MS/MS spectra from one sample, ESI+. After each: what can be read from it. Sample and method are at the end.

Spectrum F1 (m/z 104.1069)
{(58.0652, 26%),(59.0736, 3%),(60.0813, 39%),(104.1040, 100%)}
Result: Ranked ion formulas (unconfirmed): C5H14NO+ (95% of fragment height). Under C5H14NO+: peaks explained: 60.0813 C3H10N+, 58.0652 C3H8N+. Neutral losses: C2H6O to 58.0652. Retention time: 0.4 min.

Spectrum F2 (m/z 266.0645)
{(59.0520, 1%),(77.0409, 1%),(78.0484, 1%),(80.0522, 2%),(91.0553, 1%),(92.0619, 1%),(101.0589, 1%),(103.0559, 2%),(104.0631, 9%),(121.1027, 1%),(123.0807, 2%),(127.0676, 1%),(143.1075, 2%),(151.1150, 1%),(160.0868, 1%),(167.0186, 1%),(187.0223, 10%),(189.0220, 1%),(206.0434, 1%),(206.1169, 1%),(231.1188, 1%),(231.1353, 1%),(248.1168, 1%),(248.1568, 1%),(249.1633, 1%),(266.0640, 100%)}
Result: Neutral losses: C2H4O2 to 206.0434. Retention time: 0.4 min.

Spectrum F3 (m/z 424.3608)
{(57.0712, 2%),(89.0583, 9%),(100.1144, 4%),(130.9269, 4%),(133.0881, 13%),(154.9289, 2%),(186.1008, 2%),(194.0965, 4%),(195.1192, 6%),(214.9911, 3%),(221.0943, 5%),(239.1475, 93%) "C10H23O6+",(259.9898, 9%),(320.0402, 3%),(322.0760, 3%),(322.9835, 13%),(323.1962, 8%),(323.2238, 2%),(337.1772, 4%),(337.2329, 6%),(382.1826, 3%),(407.3408, 57%),(424.3606, 100%) "C22H50NO6+ precursor"}
Result: Likely Laureth-5, CCCCCCCCCCCCOCCOCCOCCOCCOCCO or a close isomer (C22H46O6, [M+NH4]+). Class: Organooxygen compounds. A better scan would help confirm this. Retention time: 0.1 min.
Structure candidates for C22H46O6 [M+NH4]+, most likely first: 0.72 Laureth-5, CCCCCCCCCCCCOCCOCCOCCOCCOCCO | 0.04 CCCCCCCCCCC(C)OCCOCCOCCOCCOCCO | 0.24 none of these

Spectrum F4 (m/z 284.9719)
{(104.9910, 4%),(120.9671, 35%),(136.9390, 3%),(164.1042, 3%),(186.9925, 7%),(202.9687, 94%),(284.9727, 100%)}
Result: Likely inorganic or metal-containing ion. Retention time: 0.4 min.

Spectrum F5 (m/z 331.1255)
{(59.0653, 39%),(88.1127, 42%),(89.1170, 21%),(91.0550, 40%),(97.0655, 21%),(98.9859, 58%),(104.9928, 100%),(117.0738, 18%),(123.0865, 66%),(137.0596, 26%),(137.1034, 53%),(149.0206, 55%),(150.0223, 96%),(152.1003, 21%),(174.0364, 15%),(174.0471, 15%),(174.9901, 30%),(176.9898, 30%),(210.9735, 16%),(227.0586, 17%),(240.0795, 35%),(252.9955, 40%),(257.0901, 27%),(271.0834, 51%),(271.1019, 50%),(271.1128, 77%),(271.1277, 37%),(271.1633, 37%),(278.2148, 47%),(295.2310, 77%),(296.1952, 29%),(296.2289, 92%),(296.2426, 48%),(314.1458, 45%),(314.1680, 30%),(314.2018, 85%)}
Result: Fragments with one fitting formula: 91.0550 C7H7+, 88.1127 C5H14N+. Possible markers: 91.0550 (benzyl or tropylium). Retention time: 0.5 min.

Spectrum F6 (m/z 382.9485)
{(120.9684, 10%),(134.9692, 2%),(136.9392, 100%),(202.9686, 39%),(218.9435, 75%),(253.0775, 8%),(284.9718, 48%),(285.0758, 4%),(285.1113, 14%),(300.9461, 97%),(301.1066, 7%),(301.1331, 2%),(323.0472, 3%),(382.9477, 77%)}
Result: Likely inorganic or metal-containing ion. Retention time: 0.4 min.

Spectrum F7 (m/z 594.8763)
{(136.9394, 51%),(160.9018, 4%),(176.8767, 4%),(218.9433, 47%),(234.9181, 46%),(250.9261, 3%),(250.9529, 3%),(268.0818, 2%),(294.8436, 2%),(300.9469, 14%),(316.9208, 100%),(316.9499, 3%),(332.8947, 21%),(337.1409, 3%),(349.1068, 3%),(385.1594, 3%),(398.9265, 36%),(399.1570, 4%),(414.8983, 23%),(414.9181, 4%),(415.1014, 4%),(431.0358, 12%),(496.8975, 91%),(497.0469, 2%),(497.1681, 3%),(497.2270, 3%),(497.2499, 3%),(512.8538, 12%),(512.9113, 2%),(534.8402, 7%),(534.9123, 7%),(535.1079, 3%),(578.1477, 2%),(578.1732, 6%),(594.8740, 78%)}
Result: Likely inorganic or metal-containing ion. Retention time: 0.4 min.

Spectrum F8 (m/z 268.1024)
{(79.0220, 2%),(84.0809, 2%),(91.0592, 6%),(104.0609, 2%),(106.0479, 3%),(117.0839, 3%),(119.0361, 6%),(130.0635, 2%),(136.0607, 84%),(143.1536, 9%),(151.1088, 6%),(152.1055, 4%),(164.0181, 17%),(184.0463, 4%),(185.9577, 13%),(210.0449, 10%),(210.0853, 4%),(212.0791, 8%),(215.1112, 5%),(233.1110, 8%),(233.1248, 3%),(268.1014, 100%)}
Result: Ranked ion formulas (unconfirmed): C9H18NO8+ (38% of fragment height). Neutral losses: C5H8O4 to 136.0607. Retention time: 0.4 min.

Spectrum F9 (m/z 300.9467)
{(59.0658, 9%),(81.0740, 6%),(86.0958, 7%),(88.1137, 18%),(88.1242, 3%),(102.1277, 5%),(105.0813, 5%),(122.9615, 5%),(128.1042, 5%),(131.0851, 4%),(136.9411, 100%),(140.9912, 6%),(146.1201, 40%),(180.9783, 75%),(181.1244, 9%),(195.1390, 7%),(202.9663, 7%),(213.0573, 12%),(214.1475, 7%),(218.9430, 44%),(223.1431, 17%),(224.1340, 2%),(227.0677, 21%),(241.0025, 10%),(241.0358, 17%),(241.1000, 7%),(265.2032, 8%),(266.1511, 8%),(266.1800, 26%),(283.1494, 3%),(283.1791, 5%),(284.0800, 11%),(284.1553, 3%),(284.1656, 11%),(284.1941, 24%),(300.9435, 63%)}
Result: Likely inorganic or metal-containing ion. A better scan would help confirm this. Retention time: 0.4 min.

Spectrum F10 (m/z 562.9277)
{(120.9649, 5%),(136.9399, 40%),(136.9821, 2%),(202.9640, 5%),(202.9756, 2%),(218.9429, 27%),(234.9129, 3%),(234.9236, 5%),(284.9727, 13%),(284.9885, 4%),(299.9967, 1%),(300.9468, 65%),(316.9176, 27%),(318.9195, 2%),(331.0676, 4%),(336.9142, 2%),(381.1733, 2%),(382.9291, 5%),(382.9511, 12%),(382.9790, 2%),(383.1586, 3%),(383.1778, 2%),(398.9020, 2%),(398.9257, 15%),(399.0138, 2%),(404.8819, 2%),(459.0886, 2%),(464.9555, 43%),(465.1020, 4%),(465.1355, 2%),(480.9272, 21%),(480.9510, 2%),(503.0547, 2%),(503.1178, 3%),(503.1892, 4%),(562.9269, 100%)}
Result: Likely inorganic or metal-containing ion. Retention time: 0.4 min.

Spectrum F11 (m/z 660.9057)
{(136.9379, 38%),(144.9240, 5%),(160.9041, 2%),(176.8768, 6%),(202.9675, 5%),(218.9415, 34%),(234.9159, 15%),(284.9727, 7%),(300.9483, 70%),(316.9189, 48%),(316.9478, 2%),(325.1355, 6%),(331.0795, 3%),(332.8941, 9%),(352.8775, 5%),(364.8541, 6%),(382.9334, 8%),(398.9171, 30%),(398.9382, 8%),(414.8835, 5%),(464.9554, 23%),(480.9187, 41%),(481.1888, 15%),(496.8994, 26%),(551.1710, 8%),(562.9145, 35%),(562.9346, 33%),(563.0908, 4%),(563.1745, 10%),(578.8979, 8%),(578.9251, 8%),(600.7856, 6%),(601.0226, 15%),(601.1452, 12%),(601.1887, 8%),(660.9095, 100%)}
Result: Likely inorganic or metal-containing ion. Retention time: 0.4 min.

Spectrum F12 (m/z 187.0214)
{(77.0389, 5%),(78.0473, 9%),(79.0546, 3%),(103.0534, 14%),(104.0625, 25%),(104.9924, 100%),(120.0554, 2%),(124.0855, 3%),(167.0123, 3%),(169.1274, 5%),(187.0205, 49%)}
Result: Ion formula C8H8FO2S+; adduct and structure open. Another ion of the same compound would help confirm this. Retention time: 0.4 min.

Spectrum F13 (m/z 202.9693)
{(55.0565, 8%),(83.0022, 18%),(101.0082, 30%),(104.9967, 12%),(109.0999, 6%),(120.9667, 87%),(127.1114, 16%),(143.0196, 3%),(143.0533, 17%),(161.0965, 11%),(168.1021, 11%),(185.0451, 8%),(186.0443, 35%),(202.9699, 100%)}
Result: Likely salt cluster ion: C4H6O4Na2K+. A better scan would help confirm this. Retention time: 0.4 min.

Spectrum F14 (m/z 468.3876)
{(88.1171, 2%),(89.0581, 3%),(133.0892, 10%),(177.1136, 11%),(239.1452, 2%),(283.1759, 52%) "C12H27O7+",(347.9604, 5%),(451.3335, 4%),(451.3622, 26%) "C24H51O7+ (loss of NH3)",(468.3929, 100%) "C24H54NO7+ precursor"}
Result: Tentatively Hexaethylene glycol monododecyl ether, CCCCCCCCCCCCOCCOCCOCCOCCOCCOCCO or a related isomer (C24H50O7, [M+NH4]+). Class: Organooxygen compounds. Retention time: 0.1 min.
Structure candidates for C24H50O7 [M+NH4]+, most likely first: 0.27 Hexaethylene glycol monododecyl ether, CCCCCCCCCCCCOCCOCCOCCOCCOCCOCCO | 0.04 CCCCCCCCCCC(C)OCCOCCOCCOCCOCCOCCO (in silico) | 0.03 CCCCCCCC(CCCC)OCCOCCOCCOCCOCCOCCO | 0.66 none of these

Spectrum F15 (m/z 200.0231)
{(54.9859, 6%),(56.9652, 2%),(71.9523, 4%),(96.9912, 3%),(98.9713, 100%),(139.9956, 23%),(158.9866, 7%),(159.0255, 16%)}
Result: Likely calcium adduct ion: CaC6H10NO4+. A better scan would help confirm this. Retention time: 0.1 min.

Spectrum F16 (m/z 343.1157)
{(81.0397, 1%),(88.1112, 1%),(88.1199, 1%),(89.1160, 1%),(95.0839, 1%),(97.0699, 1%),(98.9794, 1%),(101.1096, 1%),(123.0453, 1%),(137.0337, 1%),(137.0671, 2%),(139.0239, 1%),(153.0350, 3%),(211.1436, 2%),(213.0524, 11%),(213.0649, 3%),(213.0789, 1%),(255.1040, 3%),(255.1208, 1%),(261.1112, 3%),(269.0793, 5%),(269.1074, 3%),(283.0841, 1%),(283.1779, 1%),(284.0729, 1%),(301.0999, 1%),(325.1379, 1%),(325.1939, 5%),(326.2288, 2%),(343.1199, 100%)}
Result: Best ion formula, uncertain: C19H19O6+. Retention time: 0.5 min.

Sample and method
Sample origin: Mus musculus
Health: control
Genotype: db/m
Material: kidney
Enos background: +/+
Dataset: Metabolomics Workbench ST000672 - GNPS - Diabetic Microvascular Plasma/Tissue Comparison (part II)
